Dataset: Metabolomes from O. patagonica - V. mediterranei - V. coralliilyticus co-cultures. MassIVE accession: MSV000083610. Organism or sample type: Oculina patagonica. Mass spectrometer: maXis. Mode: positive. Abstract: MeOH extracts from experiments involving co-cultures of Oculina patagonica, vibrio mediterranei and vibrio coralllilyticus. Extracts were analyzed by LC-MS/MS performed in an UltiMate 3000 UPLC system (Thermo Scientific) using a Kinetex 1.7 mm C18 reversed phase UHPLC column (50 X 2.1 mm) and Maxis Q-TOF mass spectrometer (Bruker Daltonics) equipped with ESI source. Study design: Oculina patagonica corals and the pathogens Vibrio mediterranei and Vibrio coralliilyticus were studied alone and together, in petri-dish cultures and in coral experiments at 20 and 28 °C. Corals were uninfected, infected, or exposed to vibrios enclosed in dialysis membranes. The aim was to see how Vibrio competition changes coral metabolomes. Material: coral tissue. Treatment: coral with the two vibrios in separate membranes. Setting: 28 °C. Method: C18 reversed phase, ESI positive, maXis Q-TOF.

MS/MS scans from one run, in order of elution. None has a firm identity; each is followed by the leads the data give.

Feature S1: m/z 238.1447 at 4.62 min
108.0832 = 6
109.0633 = 6
135.1024 = 4 C6H15O3+
136.1187 = 14
137.1008 = 14
147.0845 = 5
149.0814 = 5
150.0261 = 4
166.0904 = 5
166.1282 = 4
178.1239 = 100 C11H16NO+ loss of C2H4O2
179.1246 = 21
182.1000 = 6
222.8980 = 5
Identity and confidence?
Likely formula C13H19NO3 ([M+H]+, ion C13H20NO3+). A better scan would help confirm this.

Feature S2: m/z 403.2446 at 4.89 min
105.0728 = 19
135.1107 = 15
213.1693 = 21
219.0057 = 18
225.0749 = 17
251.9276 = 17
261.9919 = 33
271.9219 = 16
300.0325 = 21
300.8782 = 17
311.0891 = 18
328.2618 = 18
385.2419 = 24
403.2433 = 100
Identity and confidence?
Tentative composition C22H36NaO5+. Some main peaks are unassigned, so the spectrum may be mixed.

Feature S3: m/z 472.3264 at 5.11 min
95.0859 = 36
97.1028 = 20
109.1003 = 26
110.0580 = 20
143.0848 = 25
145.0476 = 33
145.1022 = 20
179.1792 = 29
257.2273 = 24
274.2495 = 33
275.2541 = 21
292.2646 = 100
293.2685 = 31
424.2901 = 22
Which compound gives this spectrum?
Tentative composition C25H46NO7+.

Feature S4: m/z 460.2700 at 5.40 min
104.0585 = 4
105.0744 = 5
107.0854 = 14 C8H11+
111.0435 = 6 C6H7O2+
119.0858 = 100 C9H11+
120.0897 = 11
129.0580 = 8
133.0674 = 6
135.0809 = 52 C9H11O+
136.0826 = 5
281.1431 = 7
Which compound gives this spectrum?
Ion formula C26H38NO6+; adduct and structure open. A better scan would help confirm this.

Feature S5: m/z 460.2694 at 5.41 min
107.0855 = 31 C8H11+
117.0705 = 9 C9H9+
119.0470 = 7
119.0868 = 100 C9H11+
120.0888 = 17
129.0536 = 13 C6H9O3+
135.0474 = 6
135.0831 = 38
136.0820 = 9
168.1004 = 7
205.0200 = 7
228.1372 = 7 C15H18NO+
240.0568 = 7
367.1958 = 8
What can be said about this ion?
Ion formula C26H38NO6+; adduct and structure open. A better scan would help confirm this.

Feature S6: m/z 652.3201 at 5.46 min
119.0690 = 11
155.0695 = 100 C8H11O3+
173.0816 = 29 C8H13O4+
241.1084 = 34 C12H17O5+
259.0900 = 12
260.1201 = 19
266.0977 = 12 C20H12N+
291.1452 = 13 C13H23O7+
295.1173 = 17 C15H19O6+
358.1757 = 12
381.1490 = 15
471.1911 = 13
649.3324 = 32
650.3367 = 29
Best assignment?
Likely formula C29H46O15 ([M+NH4]+, ion C29H50NO15+). Class: Carboxylic acids and derivatives. Another ion of the same compound would help confirm this.

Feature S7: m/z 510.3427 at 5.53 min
104.1075 = 98 C5H14NO+
105.1099 = 9
132.1015 = 37 C6H14NO2+
133.1018 = 5 C10H13+
159.1144 = 5
510.3423 = 100 C28H48NO7+ precursor
Best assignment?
Likely LDGCC 18:4, CCC=CCC=CCC=CCC=CCCCCC(=O)OCC(O)COC(OCC[N+](C)(C)C)C(=O)[O-] or a close isomer (C28H47NO7, [M+H]+).
Candidates, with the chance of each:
LDGCC 18:4, CCC=CCC=CCC=CCC=CCCCCC(=O)OCC(O)COC(OCC[N+](C)(C)C)C(=O)[O-] as [M+H]+ (14%)
LDGCC 18:4, CCC=CCC=CCC=CCC=CCCCCC(=O)OCC(O)COC(OCC[N+](C)(C)C)C(=O)O as [M]+ (7%)
something else (79%)

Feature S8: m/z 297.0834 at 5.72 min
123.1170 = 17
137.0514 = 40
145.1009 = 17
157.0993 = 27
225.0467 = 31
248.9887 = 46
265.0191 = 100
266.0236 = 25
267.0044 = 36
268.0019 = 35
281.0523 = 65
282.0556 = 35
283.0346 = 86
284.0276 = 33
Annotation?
Likely siloxane background ion. A better scan would help confirm this.

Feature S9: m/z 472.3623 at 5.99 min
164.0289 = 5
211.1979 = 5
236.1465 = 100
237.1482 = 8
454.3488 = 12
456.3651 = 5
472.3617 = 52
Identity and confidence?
Tentative composition C26H50NO6+. Some main peaks are unassigned, so the spectrum may be mixed.

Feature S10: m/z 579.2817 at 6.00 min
158.0604 = 6
207.0006 = 7
212.9892 = 8 C4H5O10+
233.1257 = 7
243.9968 = 7
249.0018 = 16
340.2031 = 7
341.0393 = 8
342.0443 = 7
353.2652 = 100 C19H38NaO4+
354.2578 = 20
363.1709 = 6
543.2584 = 7
579.2885 = 20
Annotation?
A weak lead: SQMG 16:0, C25H48O11S, [M+Na]+. A better scan would help confirm this.

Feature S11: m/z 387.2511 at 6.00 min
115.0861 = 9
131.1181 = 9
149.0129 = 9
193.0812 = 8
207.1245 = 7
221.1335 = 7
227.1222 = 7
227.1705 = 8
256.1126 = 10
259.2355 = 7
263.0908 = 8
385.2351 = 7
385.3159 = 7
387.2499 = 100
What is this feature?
Tentative composition C22H36NaO4+. A better scan would help confirm this.

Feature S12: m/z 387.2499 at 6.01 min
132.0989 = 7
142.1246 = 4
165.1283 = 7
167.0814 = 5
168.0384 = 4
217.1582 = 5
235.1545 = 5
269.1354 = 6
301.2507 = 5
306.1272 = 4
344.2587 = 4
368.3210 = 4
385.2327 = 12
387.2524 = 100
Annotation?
Tentative composition C22H36NaO4+. A better scan would help confirm this.

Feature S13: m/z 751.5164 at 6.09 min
383.2205 = 6
384.2203 = 6
385.2340 = 10 C22H34NaO4+
387.2520 = 100
388.2594 = 23
389.2617 = 6
Annotation?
Tentative composition C44H72NaO8+.

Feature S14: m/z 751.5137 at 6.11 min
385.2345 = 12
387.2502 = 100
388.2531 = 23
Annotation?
Tentative composition C44H72NaO8+. A better scan would help confirm this.

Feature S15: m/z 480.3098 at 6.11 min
95.0844 = 8 C7H11+
99.0755 = 10
121.1066 = 10
124.0072 = 10
124.9995 = 8 C2H6O4P+
184.0767 = 11 C12H10NO+
189.0892 = 9
201.0538 = 9
201.1667 = 8
308.2932 = 20 C20H38NO+
309.3003 = 17
339.2910 = 100 C21H39O3+
340.2914 = 19
363.1796 = 8
Best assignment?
Tentative composition C23H47NO7P+.
